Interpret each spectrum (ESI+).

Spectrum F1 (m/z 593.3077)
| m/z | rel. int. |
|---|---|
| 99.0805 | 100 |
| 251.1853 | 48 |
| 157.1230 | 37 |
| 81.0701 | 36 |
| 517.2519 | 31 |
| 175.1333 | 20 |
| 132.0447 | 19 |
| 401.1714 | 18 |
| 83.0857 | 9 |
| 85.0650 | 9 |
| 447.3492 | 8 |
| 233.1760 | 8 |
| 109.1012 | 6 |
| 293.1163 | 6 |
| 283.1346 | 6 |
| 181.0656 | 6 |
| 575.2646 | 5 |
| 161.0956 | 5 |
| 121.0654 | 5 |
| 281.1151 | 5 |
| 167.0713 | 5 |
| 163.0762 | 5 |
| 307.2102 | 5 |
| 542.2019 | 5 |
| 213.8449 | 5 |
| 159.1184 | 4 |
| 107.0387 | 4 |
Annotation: Low-mass fragments fit 157.1230 C9H17O2+, 121.0654 C8H9O+, 109.1012 C8H13+, 99.0805 C6H11O+, 85.0650 C5H9O+, 83.0857 C6H11+, 81.0701 C6H9+. Formula: undetermined. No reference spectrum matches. Elutes at 7.9 min.

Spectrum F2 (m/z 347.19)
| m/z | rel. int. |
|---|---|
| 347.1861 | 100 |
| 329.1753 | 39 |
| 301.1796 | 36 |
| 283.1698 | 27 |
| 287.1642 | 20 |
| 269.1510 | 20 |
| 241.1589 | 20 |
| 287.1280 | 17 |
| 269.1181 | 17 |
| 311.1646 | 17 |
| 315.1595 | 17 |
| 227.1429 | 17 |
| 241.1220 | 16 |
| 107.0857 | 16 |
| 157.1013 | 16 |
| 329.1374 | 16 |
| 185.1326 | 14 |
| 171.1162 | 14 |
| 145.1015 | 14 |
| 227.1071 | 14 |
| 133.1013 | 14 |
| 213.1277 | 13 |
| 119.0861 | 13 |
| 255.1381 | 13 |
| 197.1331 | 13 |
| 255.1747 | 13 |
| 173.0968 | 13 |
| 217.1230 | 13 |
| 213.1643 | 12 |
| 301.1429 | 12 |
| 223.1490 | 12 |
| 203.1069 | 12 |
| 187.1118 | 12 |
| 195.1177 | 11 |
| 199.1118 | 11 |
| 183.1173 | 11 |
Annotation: Likely calcium adduct ion: CaC16H34NO2Cl+. Confidence 0.62. Elutes at 8.0 min.

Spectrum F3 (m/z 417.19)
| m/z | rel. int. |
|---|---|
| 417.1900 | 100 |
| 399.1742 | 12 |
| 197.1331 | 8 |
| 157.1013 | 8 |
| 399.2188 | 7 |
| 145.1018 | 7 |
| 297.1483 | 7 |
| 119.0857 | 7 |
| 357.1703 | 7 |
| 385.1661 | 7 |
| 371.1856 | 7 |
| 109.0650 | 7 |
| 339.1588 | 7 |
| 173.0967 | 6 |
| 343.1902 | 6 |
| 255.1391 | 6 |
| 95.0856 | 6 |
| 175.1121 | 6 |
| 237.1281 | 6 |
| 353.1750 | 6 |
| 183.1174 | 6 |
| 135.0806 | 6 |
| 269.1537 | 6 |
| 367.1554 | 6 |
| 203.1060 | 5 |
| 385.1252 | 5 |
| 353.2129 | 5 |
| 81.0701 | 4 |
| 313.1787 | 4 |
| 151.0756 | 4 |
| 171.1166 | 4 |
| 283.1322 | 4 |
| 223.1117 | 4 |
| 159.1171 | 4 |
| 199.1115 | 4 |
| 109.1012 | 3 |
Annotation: Low-mass fragments fit 171.1166 C13H15+, 159.1171 C12H15+, 151.0756 C9H11O2+, 145.1018 C11H13+, 135.0806 C9H11O+, 119.0857 C9H11+, 109.1012 C8H13+, 109.0650 C7H9O+, 95.0856 C7H11+, 81.0701 C6H9+. Formula: undetermined. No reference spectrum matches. Elutes at 8.0 min.

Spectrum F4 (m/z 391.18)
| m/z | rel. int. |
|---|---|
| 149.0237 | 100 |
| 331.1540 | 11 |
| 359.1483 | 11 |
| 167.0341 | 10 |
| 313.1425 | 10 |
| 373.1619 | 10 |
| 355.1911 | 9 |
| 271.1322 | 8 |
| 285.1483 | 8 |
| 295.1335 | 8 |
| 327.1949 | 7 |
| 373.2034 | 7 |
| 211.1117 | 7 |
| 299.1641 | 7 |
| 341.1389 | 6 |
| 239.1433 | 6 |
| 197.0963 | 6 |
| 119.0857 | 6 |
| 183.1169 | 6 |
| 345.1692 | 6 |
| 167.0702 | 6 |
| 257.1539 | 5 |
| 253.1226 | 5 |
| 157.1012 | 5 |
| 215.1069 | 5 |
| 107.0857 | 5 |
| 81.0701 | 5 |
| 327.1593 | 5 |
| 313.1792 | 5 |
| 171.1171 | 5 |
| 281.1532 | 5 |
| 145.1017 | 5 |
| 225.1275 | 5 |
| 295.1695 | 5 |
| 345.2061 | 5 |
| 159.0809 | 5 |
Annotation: Low-mass fragments fit 119.0857 C9H11+, 107.0857 C8H11+, 81.0701 C6H9+. Formula: undetermined. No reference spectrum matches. Elutes at 8.1 min.

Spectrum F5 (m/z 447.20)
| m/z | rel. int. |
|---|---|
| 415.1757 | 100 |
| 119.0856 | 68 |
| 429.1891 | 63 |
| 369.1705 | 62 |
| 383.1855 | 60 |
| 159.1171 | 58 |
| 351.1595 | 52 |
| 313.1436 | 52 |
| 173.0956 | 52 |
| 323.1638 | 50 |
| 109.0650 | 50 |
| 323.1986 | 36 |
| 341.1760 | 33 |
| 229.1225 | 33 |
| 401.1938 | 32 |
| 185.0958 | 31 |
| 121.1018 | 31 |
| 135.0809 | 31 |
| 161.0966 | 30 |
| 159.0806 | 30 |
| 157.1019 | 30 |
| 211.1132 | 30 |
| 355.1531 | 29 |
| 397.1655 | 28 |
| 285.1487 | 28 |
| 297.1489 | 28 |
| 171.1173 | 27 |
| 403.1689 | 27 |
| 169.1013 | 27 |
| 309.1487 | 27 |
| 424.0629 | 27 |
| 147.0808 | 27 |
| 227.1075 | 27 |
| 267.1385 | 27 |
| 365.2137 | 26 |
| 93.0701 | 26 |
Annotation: Low-mass fragments fit 171.1173 C13H15+, 169.1013 C13H13+, 159.1171 C12H15+, 135.0809 C9H11O+, 121.1018 C9H13+, 119.0856 C9H11+, 109.0650 C7H9O+, 93.0701 C7H9+. Formula: undetermined. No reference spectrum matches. Elutes at 8.1 min.

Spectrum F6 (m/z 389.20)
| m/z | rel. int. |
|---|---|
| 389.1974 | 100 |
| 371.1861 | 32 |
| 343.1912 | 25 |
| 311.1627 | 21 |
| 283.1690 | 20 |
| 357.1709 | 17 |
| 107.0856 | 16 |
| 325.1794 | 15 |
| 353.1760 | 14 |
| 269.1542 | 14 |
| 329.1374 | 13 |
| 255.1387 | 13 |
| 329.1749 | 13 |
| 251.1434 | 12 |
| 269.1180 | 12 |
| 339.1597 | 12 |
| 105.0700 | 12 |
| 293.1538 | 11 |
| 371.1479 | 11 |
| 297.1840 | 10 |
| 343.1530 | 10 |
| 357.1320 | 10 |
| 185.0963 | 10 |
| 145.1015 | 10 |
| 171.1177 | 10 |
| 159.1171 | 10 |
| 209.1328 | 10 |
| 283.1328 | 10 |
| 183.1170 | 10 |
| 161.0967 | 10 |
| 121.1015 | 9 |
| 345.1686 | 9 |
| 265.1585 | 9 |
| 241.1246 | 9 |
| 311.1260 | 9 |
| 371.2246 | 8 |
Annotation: Low-mass fragments fit 159.1171 C12H15+, 145.1015 C11H13+, 121.1015 C9H13+, 107.0856 C8H11+, 105.0700 C8H9+. Formula: undetermined. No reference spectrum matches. Elutes at 8.1 min.

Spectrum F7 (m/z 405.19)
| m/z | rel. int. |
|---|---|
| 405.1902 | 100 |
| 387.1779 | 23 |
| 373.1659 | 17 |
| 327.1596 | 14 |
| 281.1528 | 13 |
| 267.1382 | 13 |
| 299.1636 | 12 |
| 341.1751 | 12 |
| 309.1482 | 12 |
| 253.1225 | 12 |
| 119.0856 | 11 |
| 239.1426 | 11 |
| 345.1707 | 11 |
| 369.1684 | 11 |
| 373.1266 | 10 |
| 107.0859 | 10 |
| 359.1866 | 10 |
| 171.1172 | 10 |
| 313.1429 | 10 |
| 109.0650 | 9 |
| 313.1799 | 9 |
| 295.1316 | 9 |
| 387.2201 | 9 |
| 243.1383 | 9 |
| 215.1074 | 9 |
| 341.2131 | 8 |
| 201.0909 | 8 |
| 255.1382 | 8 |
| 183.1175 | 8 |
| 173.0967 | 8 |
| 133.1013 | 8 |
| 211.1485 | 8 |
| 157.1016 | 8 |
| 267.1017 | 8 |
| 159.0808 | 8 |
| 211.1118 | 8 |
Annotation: Low-mass fragments fit 171.1172 C13H15+, 133.1013 C10H13+, 119.0856 C9H11+, 109.0650 C7H9O+, 107.0859 C8H11+. Formula: undetermined. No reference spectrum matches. Elutes at 8.2 min.

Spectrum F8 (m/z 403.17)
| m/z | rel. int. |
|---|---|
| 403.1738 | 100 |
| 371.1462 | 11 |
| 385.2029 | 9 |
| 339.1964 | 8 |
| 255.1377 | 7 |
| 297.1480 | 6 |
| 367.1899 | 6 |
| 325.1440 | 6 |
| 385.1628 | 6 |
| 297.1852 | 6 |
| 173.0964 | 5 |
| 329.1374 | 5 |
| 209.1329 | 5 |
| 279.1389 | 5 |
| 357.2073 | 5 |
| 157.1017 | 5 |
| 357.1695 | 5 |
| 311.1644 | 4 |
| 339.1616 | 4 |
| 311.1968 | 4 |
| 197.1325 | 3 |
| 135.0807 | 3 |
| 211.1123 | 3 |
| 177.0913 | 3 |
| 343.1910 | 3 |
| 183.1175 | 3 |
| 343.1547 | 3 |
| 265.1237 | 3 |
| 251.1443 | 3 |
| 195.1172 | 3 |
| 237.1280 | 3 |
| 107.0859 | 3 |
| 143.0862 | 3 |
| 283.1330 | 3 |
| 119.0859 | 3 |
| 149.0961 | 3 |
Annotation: Low-mass fragments fit 149.0961 C10H13O+, 143.0862 C11H11+, 135.0807 C9H11O+, 119.0859 C9H11+, 107.0859 C8H11+. Formula: undetermined. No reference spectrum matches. Elutes at 8.2 min.

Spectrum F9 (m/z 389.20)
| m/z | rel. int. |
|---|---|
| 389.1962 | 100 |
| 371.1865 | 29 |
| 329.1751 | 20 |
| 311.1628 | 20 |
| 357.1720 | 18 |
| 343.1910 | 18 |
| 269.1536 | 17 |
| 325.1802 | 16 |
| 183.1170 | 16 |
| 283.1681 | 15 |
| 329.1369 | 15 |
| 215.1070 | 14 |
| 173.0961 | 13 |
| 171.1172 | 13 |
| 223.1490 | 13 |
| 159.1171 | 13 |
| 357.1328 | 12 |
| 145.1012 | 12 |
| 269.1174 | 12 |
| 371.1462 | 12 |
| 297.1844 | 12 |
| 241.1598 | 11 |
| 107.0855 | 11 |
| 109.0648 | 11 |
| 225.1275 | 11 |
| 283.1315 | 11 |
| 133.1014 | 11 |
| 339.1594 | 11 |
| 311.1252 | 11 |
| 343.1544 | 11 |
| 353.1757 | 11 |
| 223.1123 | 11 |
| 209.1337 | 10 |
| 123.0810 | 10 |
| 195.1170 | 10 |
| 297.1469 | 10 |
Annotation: Low-mass fragments fit 171.1172 C13H15+, 159.1171 C12H15+, 145.1012 C11H13+, 133.1014 C10H13+, 123.0810 C8H11O+, 109.0648 C7H9O+, 107.0855 C8H11+. Formula: undetermined. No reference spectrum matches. Elutes at 8.3 min.

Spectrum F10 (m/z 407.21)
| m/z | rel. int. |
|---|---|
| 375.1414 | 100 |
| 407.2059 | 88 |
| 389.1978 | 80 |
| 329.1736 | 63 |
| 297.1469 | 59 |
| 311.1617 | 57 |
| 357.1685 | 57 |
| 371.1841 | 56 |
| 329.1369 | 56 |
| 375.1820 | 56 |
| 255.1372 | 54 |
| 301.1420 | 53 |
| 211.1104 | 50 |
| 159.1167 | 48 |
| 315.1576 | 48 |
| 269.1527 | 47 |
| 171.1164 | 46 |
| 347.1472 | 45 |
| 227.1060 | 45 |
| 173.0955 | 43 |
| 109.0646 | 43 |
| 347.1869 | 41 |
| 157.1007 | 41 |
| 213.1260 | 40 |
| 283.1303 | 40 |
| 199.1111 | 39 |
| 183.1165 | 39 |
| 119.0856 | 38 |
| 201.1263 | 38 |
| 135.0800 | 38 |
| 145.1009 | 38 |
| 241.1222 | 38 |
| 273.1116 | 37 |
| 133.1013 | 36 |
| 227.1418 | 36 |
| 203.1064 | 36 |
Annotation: Likely calcium adduct ion: CaC18H38NO4Cl+. Confidence 0.68. Elutes at 8.3 min.

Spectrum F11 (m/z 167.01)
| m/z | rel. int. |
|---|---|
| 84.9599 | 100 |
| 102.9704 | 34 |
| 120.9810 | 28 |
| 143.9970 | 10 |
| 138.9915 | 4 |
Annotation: Likely calcium adduct ion: CaC3H8N2O2Na+. Confidence 0.86. Elutes at 8.3 min.

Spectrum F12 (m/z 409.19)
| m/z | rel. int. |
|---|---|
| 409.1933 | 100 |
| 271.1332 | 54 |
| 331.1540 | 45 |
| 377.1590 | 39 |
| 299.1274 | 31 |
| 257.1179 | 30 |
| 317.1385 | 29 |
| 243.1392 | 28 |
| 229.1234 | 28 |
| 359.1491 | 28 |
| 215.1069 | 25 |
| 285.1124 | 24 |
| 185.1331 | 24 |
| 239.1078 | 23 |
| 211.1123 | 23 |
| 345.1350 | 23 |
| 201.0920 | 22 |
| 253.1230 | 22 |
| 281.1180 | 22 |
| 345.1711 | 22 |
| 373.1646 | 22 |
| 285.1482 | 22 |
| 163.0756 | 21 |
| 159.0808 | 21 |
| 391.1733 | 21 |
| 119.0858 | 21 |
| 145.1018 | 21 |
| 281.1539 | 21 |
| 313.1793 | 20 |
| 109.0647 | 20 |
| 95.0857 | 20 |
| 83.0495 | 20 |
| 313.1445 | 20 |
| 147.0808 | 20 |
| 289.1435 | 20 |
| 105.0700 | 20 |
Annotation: Likely calcium adduct ion: CaC17H36NO5Cl+. Confidence 0.66. Elutes at 8.3 min.

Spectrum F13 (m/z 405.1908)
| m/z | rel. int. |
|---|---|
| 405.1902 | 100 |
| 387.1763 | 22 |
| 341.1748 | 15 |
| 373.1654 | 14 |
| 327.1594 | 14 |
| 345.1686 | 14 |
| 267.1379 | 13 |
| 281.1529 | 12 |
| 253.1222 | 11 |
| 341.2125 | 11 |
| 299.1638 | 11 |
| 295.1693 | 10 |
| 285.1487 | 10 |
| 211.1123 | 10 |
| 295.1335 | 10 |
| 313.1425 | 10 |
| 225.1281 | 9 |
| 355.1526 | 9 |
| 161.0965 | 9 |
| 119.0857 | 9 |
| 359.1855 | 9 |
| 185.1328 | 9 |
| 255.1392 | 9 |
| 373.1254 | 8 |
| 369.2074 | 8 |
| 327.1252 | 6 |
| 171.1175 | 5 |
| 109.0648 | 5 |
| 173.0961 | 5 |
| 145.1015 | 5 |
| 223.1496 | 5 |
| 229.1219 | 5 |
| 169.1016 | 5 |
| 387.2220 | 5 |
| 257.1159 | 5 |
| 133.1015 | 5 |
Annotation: Low-mass fragments fit 171.1175 C13H15+, 169.1016 C13H13+, 145.1015 C11H13+, 133.1015 C10H13+, 119.0857 C9H11+, 109.0648 C7H9O+. Formula: undetermined. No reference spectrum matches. Elutes at 8.4 min.

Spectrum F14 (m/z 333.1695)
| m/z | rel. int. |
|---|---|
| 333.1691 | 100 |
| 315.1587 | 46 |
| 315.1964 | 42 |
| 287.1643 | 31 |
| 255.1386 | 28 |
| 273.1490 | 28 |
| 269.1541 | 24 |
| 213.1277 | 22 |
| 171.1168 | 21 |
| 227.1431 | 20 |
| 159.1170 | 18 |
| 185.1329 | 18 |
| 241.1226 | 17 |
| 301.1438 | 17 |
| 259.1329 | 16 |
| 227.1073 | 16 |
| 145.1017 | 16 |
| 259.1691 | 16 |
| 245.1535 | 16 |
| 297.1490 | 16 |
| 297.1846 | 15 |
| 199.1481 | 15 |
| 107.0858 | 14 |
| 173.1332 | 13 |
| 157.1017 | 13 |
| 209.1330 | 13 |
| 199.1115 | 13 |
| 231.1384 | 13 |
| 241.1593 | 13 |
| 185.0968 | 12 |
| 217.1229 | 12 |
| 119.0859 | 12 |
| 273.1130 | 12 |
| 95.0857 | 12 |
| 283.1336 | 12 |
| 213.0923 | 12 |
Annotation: Low-mass fragments fit 173.1332 C13H17+, 171.1168 C13H15+, 159.1170 C12H15+, 145.1017 C11H13+, 119.0859 C9H11+, 107.0858 C8H11+, 95.0857 C7H11+. Formula: undetermined. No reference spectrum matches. Elutes at 8.4 min.

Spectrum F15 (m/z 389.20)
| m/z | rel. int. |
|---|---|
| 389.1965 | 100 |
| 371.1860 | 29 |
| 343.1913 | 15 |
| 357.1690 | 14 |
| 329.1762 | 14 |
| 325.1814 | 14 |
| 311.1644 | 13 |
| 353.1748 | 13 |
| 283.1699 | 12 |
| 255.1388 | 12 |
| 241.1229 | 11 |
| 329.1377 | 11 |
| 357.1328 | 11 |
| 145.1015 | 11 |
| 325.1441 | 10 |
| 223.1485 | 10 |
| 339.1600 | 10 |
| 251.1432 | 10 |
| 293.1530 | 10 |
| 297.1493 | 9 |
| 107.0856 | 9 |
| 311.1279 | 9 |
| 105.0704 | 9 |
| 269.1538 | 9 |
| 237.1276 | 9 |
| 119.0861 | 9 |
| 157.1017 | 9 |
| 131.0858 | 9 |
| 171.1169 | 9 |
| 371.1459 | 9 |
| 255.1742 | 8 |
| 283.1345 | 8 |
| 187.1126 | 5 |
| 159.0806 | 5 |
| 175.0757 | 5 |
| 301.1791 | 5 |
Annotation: Low-mass fragments fit 171.1169 C13H15+, 145.1015 C11H13+, 131.0858 C10H11+, 119.0861 C9H11+, 107.0856 C8H11+, 105.0704 C8H9+. Formula: undetermined. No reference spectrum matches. Elutes at 8.4 min.

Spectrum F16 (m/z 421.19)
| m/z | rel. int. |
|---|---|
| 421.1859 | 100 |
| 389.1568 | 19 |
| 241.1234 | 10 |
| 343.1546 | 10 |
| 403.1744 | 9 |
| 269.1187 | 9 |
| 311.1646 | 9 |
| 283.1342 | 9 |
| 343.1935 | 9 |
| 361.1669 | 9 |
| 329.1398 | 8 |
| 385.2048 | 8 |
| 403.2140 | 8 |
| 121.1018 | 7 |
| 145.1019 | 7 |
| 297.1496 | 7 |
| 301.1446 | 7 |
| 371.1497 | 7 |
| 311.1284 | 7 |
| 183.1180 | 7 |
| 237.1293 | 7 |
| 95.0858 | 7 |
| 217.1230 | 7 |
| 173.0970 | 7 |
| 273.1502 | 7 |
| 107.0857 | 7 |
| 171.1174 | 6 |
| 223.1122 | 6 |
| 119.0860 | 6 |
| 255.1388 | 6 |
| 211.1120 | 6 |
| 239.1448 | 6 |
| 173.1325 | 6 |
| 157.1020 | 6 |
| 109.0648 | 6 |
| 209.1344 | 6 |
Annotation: Low-mass fragments fit 173.1325 C13H17+, 171.1174 C13H15+, 121.1018 C9H13+, 119.0860 C9H11+, 109.0648 C7H9O+, 107.0857 C8H11+, 95.0858 C7H11+. Formula: undetermined. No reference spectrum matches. Elutes at 8.4 min.

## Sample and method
Source given for the study: environmental samples
Mass spectrometer: Q Exactive
Extract: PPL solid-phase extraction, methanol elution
Material: seawater dissolved organic matter
Latitude and longitude as deposited: 34.85 N, 121.43 W
Method: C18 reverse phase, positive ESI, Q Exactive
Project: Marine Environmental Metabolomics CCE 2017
